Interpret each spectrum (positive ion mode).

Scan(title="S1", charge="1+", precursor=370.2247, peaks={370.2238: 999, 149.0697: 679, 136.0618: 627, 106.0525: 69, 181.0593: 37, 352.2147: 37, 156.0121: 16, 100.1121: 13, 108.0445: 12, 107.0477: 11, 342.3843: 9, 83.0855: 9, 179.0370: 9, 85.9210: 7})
No confident match or formula. tR 7.6 min.

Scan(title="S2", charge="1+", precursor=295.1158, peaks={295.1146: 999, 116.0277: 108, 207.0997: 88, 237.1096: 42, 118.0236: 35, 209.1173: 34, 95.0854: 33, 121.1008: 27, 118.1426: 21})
By mass alone: 121.1008 C9H13+, 95.0854 C7H11+. tR 7.1 min.

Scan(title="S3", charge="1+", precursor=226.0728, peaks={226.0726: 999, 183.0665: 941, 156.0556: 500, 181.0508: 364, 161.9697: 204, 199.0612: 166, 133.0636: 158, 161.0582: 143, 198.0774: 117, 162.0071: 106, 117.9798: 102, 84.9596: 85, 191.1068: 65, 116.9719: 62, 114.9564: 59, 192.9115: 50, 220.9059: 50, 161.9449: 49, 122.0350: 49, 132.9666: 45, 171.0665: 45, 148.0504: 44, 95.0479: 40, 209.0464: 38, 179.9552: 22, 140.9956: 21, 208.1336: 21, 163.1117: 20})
Likely formula C11H7N5O ([M+H]+, ion C11H8N5O+). tR 7.3 min.
Peak assignments: m/z 122.0350 C5H4N3O+ | m/z 148.0504 C7H6N3O+ (loss of C4H2N2) | m/z 156.0556 C9H6N3+ (loss of C2H2N2O) | m/z 171.0665 C9H7N4+ (loss of C2HNO) | m/z 183.0665 C10H7N4+ (loss of HNCO) | m/z 198.0774 C10H8N5+ (loss of CO) | m/z 199.0612 C10H7N4O+ (loss of HCN) | m/z 226.0726 C11H8N5O+ (precursor)

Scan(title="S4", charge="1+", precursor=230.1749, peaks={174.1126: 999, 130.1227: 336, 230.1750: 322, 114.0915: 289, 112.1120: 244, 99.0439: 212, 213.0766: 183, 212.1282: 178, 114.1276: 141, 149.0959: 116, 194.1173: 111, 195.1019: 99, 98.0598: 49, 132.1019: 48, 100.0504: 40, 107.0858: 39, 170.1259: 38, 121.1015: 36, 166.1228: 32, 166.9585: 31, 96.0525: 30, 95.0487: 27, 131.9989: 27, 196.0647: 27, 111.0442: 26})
[M+H]+ of C12H23NO3, probably Icaridin, CCC(C)OC(=O)N1CCCCC1CCO. Likely class: Piperidines. tR 6.8 min.
Ranked candidates for C12H23NO3 [M+H]+: Icaridin, CCC(C)OC(=O)N1CCCCC1CCO: 88% | something else: 12%
Peak assignments: m/z 98.0598 C5H8NO+ | m/z 99.0439 C5H7O2+ | m/z 112.1120 C7H14N+ | m/z 114.0915 C6H12NO+ | m/z 114.1276 C7H16N+ | m/z 130.1227 C7H16NO+ (*N1CCCCC1CCO) | m/z 132.1019 C6H14NO2+ (loss of C6H10O) | m/z 149.0959 C10H13O+ (loss of C2H11NO2) | m/z 174.1126 C8H16NO3+ (*OC(=O)N1CCCCC1CCO) | m/z 230.1750 C12H24NO3+ (precursor)

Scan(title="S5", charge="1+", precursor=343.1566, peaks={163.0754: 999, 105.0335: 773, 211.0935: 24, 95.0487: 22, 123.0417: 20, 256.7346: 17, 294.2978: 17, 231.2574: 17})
Likely Di(propylene glycol) dibenzoate, CC(COCC(C)OC(=O)c1ccccc1)OC(=O)c1ccccc1 or a close isomer (C20H22O5, [M+H]+). Likely class: Benzene and substituted derivatives. tR 7.0 min.
Ranked candidates for C20H22O5 [M+H]+: Di(propylene glycol) dibenzoate, CC(COCC(C)OC(=O)c1ccccc1)OC(=O)c1ccccc1: 30% | 2-(2-benzoyloxypropoxy)propyl benzoate, CC(COC(=O)c1ccccc1)OCC(C)OC(=O)c1ccccc1: 11% | 3-(3-benzoyloxypropoxy)propyl benzoate, O=C(OCCCOCCCOC(=O)c1ccccc1)c1ccccc1: 10% | 2-(1-benzoyloxypropan-2-yloxy)propyl benzoate, CC(COC(=O)c1ccccc1)OC(C)COC(=O)c1ccccc1: 9% | something else: 40%
Peak assignments: m/z 105.0335 C7H5O+ | m/z 163.0754 C10H11O2+

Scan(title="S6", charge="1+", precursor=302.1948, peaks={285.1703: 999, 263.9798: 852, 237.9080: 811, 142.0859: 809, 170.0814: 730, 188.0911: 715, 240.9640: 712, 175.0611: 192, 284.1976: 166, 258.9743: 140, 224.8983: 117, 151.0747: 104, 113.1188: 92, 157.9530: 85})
Ion formula probably C15H28NO5+. tR 7.3 min.
Peak assignments: m/z 142.0859 C7H12NO2+ | m/z 151.0747 C9H11O2+ | m/z 170.0814 C8H12NO3+ | m/z 175.0611 C7H11O5+ | m/z 188.0911 C8H14NO4+ | m/z 285.1703 C15H25O5+ (loss of NH3)

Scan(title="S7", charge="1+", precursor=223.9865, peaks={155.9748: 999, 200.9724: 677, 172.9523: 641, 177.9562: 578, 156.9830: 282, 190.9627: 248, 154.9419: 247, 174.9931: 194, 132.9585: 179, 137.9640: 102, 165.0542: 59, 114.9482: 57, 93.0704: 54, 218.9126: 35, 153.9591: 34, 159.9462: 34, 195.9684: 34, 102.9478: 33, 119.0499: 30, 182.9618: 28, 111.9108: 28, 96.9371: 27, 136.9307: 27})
Reads as inorganic or metal-containing ion. tR 5.2 min.

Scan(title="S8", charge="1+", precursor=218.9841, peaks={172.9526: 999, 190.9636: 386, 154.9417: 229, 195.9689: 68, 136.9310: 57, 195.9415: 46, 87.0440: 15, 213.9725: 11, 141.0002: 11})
Reads as inorganic or metal-containing ion. tR 4.9 min.

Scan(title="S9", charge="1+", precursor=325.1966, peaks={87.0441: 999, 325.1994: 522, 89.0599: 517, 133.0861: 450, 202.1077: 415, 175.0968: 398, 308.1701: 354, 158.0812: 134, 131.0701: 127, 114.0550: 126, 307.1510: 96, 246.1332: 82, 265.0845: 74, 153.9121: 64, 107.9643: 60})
Neutral losses: NH3 to 308.1701. By mass alone: 114.0550 C5H8NO2+, 89.0599 C4H9O2+, 87.0441 C4H7O2+. Often a marker: 89.0599 (polyethylene glycol unit); isomers are possible. Formula candidates: C13H29N2O7+ (score 0.43, explains 74%). tR 6.6 min.

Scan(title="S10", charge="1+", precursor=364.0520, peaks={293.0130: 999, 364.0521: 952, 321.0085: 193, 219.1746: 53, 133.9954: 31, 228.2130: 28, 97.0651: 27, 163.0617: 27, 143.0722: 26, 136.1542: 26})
Formula candidates: C9H16N3NaO9P+ (score 0.15, explains 79%). tR 7.8 min.

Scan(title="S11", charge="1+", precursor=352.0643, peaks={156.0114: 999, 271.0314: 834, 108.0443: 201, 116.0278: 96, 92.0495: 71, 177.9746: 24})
[M+NH4]+ of C14H11ClN4O2S; best candidate, uncertain: Chlorsulfaquinoxaline, Nc1ccc(S(=O)(=O)Nc2cnc3c(Cl)cccc3n2)cc1. tR 6.5 min.
Peak assignments: m/z 92.0495 C6H6N+ | m/z 108.0443 C6H6NO+ | m/z 116.0278 C3H6N3S+ | m/z 271.0314 C11H12ClN2O2S+ (loss of C3H3N3)

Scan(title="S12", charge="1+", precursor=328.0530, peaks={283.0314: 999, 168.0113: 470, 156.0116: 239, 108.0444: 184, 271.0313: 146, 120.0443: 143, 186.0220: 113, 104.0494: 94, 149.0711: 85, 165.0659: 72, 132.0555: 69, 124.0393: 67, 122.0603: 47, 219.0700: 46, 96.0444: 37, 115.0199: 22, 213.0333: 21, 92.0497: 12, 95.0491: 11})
Neutral losses: CH3NO to 283.0314. By mass alone: 104.0494 C7H6N+. tR 7.3 min.

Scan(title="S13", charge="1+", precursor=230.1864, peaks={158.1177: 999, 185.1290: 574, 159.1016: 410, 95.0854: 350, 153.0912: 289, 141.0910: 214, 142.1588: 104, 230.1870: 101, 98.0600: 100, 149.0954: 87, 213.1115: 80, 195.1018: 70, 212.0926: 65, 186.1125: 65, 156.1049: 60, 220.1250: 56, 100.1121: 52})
Neutral losses: C2H7N to 185.1290. By mass alone: 142.1588 C9H20N+, 100.1121 C6H14N+, 95.0854 C7H11+. tR 6.9 min.

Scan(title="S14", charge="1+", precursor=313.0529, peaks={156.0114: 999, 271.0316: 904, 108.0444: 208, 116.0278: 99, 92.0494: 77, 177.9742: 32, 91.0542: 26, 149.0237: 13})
[M+H]+ of C12H13ClN4O2S, probably Sulfaclomide, Cc1nc(C)c(Cl)c(NS(=O)(=O)c2ccc(N)cc2)n1. Likely class: Benzene and substituted derivatives. tR 6.1 min.
Ranked candidates for C12H13ClN4O2S [M+H]+: Sulfaclomide, Cc1nc(C)c(Cl)c(NS(=O)(=O)c2ccc(N)cc2)n1: 82% | something else: 18%
Peak assignments: m/z 92.0494 C6H6N+ (*c1ccc(N)cc1) | m/z 108.0444 C6H6NO+ | m/z 116.0278 C3H6N3S+ | m/z 156.0114 C6H6NO2S+ (*S(=O)(=O)c1ccc(N)cc1) | m/z 271.0316 C11H12ClN2O2S+ (loss of CH2N2)

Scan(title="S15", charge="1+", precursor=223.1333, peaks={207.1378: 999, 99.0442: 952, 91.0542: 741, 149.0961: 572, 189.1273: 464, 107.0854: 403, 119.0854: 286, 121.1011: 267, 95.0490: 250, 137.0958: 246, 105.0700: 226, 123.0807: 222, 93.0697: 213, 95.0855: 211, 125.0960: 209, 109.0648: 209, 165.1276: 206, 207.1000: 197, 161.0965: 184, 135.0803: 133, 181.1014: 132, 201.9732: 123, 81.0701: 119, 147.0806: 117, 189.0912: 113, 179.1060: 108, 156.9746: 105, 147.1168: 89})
Ion formula probably C13H19O3+. Another ion of the same compound would help confirm this. tR 7.2 min.
Peak assignments: m/z 81.0701 C6H9+ | m/z 91.0542 C7H7+ | m/z 93.0697 C7H9+ | m/z 95.0490 C6H7O+ | m/z 95.0855 C7H11+ | m/z 99.0442 C5H7O2+ | m/z 105.0700 C8H9+ | m/z 107.0854 C8H11+ | m/z 109.0648 C7H9O+ | m/z 119.0854 C9H11+ | m/z 121.1011 C9H13+ | m/z 123.0807 C8H11O+ | m/z 125.0960 C8H13O+ (loss of C5H6O2) | m/z 135.0803 C9H11O+ (loss of C4H8O2) | m/z 137.0958 C9H13O+ (loss of C4H6O2) | m/z 147.0806 C10H11O+ (loss of C3H8O2) | m/z 147.1168 C11H15+ (loss of C2H4O3) | m/z 149.0961 C10H13O+ (loss of C3H6O2) | m/z 161.0965 C11H13O+ (loss of C2H6O2) | m/z 165.1276 C11H17O+ (loss of C2H2O2) | m/z 179.1060 C11H15O2+ (loss of C2H4O) | m/z 189.0912 C12H13O2+ (loss of CH6O)

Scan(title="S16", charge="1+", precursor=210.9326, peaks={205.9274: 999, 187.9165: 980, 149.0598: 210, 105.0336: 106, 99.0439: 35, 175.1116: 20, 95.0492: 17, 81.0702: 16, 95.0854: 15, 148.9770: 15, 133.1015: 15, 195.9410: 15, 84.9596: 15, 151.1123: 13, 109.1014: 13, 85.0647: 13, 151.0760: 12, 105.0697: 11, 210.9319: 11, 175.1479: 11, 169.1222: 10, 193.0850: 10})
Reads as inorganic or metal-containing ion. tR 4.9 min.

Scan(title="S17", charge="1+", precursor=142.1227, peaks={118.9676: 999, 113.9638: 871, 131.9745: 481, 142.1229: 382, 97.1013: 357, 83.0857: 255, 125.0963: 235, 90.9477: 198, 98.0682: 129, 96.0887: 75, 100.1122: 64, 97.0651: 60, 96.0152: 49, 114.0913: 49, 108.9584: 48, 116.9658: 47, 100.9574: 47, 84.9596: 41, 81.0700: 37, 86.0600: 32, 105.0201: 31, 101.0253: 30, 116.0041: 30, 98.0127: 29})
Ion formula probably C8H16NO+. Much of the strong signal is not assigned to this ion. tR 6.7 min.

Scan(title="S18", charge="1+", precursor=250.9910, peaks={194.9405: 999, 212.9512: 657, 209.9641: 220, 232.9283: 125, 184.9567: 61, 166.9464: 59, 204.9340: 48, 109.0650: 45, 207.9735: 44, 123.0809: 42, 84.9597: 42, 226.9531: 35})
Reads as inorganic or metal-containing ion. tR 5.4 min.

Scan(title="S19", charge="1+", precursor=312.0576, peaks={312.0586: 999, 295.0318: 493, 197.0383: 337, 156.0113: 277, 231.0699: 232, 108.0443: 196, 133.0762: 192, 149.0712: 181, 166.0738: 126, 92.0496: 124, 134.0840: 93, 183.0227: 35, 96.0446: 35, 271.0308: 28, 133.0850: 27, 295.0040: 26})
Neutral losses: NH3 to 295.0318. By mass alone: 133.0762 C8H9N2+, 92.0496 C6H6N+. Formula candidates: C13H15ClN3O2S+ (score 0.41, explains 97%). tR 5.8 min.
